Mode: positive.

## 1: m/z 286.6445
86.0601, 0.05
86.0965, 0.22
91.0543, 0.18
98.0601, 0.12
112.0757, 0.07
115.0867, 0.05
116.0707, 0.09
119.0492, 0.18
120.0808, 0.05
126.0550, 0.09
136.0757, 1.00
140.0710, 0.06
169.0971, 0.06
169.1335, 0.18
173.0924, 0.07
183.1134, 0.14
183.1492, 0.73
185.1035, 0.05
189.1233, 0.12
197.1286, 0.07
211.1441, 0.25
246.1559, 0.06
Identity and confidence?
Low-mass fragments fit 86.0965 C5H12N+. Commonly read as 86.0965 (leucine or isoleucine immonium), though other structures fit. Eluted at 0.6 min.

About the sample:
Species: Homo sapiens
Instrument: Q Exactive
Study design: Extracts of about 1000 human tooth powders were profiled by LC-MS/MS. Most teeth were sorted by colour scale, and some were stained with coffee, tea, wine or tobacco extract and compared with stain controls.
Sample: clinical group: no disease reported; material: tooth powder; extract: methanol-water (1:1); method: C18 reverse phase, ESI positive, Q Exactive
Study: phase2 1000 teeth
Tags: Teeth, Stains
